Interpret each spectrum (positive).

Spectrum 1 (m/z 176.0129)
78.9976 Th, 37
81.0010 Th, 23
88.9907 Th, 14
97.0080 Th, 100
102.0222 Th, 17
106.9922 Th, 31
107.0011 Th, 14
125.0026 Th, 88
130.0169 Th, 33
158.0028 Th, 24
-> Neutral losses: H2O to 158.0028. Eluted at 2.7 min.

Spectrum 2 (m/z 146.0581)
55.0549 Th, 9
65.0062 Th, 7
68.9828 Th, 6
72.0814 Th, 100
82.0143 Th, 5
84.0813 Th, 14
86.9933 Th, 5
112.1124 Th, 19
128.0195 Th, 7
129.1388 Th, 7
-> Low-mass fragments fit 55.0549 C4H7+. Eluted at 3.0 min.

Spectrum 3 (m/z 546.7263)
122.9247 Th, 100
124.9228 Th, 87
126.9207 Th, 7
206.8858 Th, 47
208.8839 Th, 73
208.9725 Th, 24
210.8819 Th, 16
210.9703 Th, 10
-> Reads as inorganic or metal-containing ion. Eluted at 3.1 min.

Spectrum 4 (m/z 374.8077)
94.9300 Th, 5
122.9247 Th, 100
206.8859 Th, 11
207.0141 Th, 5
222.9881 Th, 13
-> Reads as inorganic or metal-containing ion. Eluted at 3.2 min.

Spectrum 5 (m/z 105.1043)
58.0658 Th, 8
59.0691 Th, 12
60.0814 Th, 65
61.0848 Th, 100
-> Low-mass fragments fit 60.0814 C3H10N+, 58.0658 C3H8N+. Eluted at 3.3 min.

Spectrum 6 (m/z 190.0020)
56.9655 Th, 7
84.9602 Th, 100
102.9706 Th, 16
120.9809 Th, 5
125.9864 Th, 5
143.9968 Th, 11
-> Reads as inorganic or metal-containing ion. Eluted at 5.3 min.

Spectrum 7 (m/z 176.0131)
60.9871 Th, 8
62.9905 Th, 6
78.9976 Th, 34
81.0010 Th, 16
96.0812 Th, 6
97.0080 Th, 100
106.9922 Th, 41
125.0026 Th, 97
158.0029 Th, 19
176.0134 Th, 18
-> Neutral losses: H2O to 158.0029. Eluted at 5.5 min.

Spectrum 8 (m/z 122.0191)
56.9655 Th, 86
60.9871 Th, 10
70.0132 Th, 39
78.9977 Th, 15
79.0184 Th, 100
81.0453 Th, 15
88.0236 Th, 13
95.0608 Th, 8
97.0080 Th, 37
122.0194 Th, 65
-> Not annotated. Eluted at 6.1 min.

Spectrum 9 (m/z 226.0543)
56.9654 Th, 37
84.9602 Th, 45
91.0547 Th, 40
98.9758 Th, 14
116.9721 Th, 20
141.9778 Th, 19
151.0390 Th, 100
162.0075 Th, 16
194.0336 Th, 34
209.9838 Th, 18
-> Low-mass fragments fit 91.0547 C7H7+. Eluted at 6.4 min.

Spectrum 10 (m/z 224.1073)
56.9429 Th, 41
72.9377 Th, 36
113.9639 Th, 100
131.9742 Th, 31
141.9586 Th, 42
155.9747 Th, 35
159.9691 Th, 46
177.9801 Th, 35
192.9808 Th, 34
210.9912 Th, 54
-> Composition C10H19NNaOS+; not identified further. This ion alone may not settle the call. Much of the strong signal is not assigned to this ion. Eluted at 7.4 min.

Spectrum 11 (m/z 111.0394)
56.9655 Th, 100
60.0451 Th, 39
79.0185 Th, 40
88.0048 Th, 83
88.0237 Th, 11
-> Low-mass fragments fit 60.0451 C2H6NO+. Eluted at 7.5 min.

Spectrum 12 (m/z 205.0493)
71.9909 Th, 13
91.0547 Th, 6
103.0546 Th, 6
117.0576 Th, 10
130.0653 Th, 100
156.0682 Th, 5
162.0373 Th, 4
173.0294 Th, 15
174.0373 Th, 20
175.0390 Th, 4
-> Tentative composition C11H9O4+. The call may need more than this one scan. Much of the strong signal is not assigned to this ion. Eluted at 7.5 min.

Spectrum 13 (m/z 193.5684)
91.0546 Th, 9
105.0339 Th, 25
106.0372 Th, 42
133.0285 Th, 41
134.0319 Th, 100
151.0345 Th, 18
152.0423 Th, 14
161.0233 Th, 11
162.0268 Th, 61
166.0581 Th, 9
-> No annotation. Eluted at 8.2 min.

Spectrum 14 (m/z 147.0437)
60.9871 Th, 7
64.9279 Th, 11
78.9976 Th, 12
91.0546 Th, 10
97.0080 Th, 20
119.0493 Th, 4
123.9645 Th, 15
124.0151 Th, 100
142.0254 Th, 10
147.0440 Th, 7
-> Composition C9H7O2+; not identified further. Much of the strong signal is not assigned to this ion. Eluted at 9.2 min.

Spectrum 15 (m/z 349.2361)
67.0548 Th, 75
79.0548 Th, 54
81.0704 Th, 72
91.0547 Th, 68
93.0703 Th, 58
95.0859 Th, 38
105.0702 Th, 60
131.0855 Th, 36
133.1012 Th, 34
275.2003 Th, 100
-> Composition C21H33O4+; not identified further. Eluted at 11.8 min.
Ranked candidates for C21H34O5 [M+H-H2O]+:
  CCC=CCC1C(=O)C=CC1CCCCCCCC(=O)OCC(O)CO 21%
  something else 79%
Peak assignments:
  67.0548: C5H7+
  79.0548: C6H7+
  81.0704: C6H9+
  91.0547: C7H7+
  93.0703: C7H9+
  95.0859: C7H11+
  105.0702: C8H9+
  131.0855: C10H11+
  133.1012: C10H13+

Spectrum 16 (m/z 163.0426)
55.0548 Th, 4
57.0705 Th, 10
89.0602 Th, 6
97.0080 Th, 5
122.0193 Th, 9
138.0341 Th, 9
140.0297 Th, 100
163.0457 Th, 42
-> Low-mass fragments fit 89.0602 C4H9O2+, 57.0705 C4H9+. Eluted at 12.0 min.

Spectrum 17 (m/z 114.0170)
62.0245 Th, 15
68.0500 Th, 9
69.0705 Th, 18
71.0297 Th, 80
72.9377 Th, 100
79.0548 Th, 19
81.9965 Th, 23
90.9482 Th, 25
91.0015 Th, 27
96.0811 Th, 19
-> No annotation. Eluted at 12.2 min.

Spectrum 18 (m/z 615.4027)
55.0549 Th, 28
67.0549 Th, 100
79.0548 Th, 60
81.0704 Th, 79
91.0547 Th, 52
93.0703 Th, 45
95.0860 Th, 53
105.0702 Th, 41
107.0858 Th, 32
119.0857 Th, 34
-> Formula candidates: C40H55O5+ (score 0.68, explains 88%); C32H59N2O7S+ (score 0.20, explains 92%). If right, neutral C40H54O5, [M+H]+. Assuming C40H55O5+: assigned ions: 119.0857 C9H11+, 107.0858 C8H11+, 105.0702 C8H9+, 95.0860 C7H11+, 93.0703 C7H9+, 91.0547 C7H7+, 81.0704 C6H9+, 79.0548 C6H7+, 67.0549 C5H7+, 55.0549 C4H7+. Eluted at 13.9 min.

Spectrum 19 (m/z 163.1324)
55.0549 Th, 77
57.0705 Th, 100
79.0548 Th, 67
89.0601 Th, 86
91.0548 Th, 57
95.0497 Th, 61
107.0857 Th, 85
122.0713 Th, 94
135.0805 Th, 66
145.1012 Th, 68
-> Likely formula C8H18O3 ([M+H]+, ion C8H19O3+). Eluted at 15.1 min.

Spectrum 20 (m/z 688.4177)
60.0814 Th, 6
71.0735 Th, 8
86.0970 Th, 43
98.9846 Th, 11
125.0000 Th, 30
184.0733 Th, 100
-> Likely formula C35H62NO10P ([M+H]+, ion C35H63NO10P+). Eluted at 15.2 min.
Peak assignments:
  60.0814: C3H10N+
  86.0970: C5H12N+
  98.9846: H4O4P+
  125.0000: C2H6O4P+
  184.0733: C5H15NO4P+

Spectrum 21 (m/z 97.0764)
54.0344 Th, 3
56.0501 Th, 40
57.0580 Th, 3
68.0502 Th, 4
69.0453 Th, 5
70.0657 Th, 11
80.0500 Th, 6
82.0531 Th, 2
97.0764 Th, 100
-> Neutral losses: NH3 to 80.0500, HCN to 70.0657, C2H4 to 69.0453. Low-mass fragments fit 80.0500 C5H6N+, 70.0657 C4H8N+, 69.0453 C3H5N2+, 68.0502 C4H6N+, 56.0501 C3H6N+, 54.0344 C3H4N+. Eluted at 15.5 min.

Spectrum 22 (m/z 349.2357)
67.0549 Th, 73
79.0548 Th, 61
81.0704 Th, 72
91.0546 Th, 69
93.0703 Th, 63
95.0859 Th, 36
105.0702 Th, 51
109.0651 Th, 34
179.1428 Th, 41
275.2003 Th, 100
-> Composition C21H33O4+; not identified further. Eluted at 17.0 min.
Peak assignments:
  67.0549: C5H7+
  79.0548: C6H7+
  81.0704: C6H9+
  91.0546: C7H7+
  93.0703: C7H9+
  95.0859: C7H11+
  105.0702: C8H9+
  109.0651: C7H9O+
  179.1428: C12H19O+ loss of C9H14O3

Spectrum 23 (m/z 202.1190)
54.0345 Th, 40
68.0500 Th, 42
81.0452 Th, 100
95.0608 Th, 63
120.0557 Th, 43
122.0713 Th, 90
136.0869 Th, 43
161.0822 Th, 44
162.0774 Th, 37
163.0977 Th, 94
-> Low-mass fragments fit 136.0869 C7H10N3+, 95.0608 C5H7N2+, 81.0452 C4H5N2+, 68.0500 C4H6N+, 54.0345 C3H4N+. Eluted at 17.7 min.

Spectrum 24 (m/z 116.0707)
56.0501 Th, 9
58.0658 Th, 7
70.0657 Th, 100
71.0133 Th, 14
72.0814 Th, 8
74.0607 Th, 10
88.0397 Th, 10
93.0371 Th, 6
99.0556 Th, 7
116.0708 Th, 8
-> Likely formula C5H9NO2 ([M+H]+, ion C5H10NO2+). Eluted at 18.2 min.
Ranked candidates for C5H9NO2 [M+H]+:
  Proline, O=C(O)C1CCCN1 37%
  something else 63%
Peak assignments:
  56.0501: C3H6N+ loss of C2H4O2
  58.0658: C3H8N+ loss of C2H2O2
  70.0657: C4H8N+ loss of CH2O2
  71.0133: C3H3O2+ loss of C2H7N
  72.0814: C4H10N+ loss of CO2
  74.0607: C3H8NO+ loss of C2H2O
  88.0397: C3H6NO2+ loss of C2H4
  116.0708: C5H10NO2+ precursor

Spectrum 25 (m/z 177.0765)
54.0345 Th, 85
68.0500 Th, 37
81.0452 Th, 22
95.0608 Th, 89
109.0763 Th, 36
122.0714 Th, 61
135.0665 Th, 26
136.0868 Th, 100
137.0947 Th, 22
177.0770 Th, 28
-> Composition C8H9N4O+; not identified further. Eluted at 18.2 min.
Peak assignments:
  54.0345: C3H4N+ loss of C5H5N3O
  68.0500: C4H6N+ loss of C4H3N3O
  81.0452: C4H5N2+ loss of C4H4N2O
  95.0608: C5H7N2+ loss of C3H2N2O
  109.0763: C6H9N2+ loss of C2N2O
  122.0714: C6H8N3+ loss of C2HNO
  135.0665: C6H7N4+ loss of C2H2O
  177.0770: C8H9N4O+ precursor

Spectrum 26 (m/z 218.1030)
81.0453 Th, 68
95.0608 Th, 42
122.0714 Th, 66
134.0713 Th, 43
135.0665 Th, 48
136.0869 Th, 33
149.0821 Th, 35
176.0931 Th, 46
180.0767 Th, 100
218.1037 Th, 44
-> Tentative composition C10H12N5O+. This ion alone may not settle the call. Eluted at 18.8 min.
Peak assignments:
  81.0453: C4H5N2+ loss of C6H7N3O
  95.0608: C5H7N2+ loss of C5H5N3O
  122.0714: C6H8N3+ loss of C4H4N2O
  134.0713: C7H8N3+ loss of C3H4N2O
  135.0665: C6H7N4+ loss of C4H5NO
  136.0869: C7H10N3+ loss of C3H2N2O
  149.0821: C7H9N4+ loss of C3H3NO
  176.0931: C8H10N5+ loss of C2H2O
  218.1037: C10H12N5O+ precursor

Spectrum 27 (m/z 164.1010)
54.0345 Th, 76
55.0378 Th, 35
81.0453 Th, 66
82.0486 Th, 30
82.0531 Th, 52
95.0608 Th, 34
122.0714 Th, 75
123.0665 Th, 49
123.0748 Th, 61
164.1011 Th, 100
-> Composition C8H11N4+; not identified further. The selected precursor is its M+1 isotope peak. Eluted at 20.7 min.

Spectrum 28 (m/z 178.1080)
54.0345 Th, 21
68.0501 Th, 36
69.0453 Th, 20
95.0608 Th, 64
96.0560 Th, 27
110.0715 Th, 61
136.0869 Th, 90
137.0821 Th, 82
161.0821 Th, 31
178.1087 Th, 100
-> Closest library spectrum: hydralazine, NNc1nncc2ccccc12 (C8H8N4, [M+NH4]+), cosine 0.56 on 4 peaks; too weak to name it. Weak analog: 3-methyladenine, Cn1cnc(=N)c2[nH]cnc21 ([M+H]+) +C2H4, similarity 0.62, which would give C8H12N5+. Formula candidates: C8H12N5+ (score 0.89, explains 100%). If right, neutral C8H11N5, [M+H]+. Assuming C8H12N5+: assigned ions: 161.0821 C8H9N4+, 137.0821 C6H9N4+, 136.0869 C7H10N3+, 110.0715 C5H8N3+, 96.0560 C4H6N3+, 95.0608 C5H7N2+, 69.0453 C3H5N2+, 68.0501 C4H6N+, 54.0345 C3H4N+. Neutral losses: NH3 to 161.0821. Eluted at 20.9 min.

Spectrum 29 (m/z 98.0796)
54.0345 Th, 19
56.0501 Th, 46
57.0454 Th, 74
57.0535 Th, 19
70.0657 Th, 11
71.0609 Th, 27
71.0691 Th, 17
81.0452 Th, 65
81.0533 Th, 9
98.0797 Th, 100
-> Neutral losses: NH3 to 81.0533, HCN to 71.0691. Eluted at 21.9 min.

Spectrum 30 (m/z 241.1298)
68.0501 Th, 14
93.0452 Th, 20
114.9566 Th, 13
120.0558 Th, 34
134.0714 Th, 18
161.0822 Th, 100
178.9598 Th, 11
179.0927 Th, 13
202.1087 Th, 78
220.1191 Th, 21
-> Low-mass fragments fit 134.0714 C7H8N3+, 120.0558 C6H6N3+, 93.0452 C5H5N2+, 68.0501 C4H6N+. Eluted at 21.9 min.

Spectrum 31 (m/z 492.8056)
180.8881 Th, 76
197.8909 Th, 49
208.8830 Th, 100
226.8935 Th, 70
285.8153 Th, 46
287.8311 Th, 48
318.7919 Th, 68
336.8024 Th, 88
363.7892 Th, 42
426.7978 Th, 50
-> Reads as inorganic or metal-containing ion. Eluted at 23.1 min.

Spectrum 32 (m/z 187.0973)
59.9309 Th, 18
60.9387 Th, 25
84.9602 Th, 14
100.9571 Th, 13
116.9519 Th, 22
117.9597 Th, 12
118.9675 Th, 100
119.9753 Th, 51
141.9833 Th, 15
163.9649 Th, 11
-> Reads as inorganic or metal-containing ion. Eluted at 23.2 min.

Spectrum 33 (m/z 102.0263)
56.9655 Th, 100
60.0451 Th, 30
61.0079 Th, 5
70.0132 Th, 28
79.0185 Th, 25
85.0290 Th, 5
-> Not annotated. Eluted at 23.8 min.

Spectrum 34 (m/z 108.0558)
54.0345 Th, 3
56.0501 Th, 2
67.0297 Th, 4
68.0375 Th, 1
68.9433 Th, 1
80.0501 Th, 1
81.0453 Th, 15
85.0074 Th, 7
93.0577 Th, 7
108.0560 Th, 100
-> Tentative composition C5H6N3+. Eluted at 23.9 min.
Peak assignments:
  54.0345: C3H4N+ loss of C2H2N2
  67.0297: C3H3N2+ loss of C2H3N
  81.0453: C4H5N2+ loss of HCN
  108.0560: C5H6N3+ precursor

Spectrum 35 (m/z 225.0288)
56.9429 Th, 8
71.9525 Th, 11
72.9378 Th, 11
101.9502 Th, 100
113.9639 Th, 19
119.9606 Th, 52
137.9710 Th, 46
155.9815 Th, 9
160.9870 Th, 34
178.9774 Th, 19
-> Reads as inorganic or metal-containing ion. Eluted at 24.0 min.

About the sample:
Source: Arabidopsis thaliana
Acquired on: Q Exactive
Time: 3 h after wounding
Method: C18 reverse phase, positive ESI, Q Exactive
Treatment: wounding
Setting: ambient light
Material: leaves
Extract: methanol-water (1:1)
Genotype: sulfotransferase 2a mutant
Title: Athaliana WT mutant 0-6h positive mode
MassIVE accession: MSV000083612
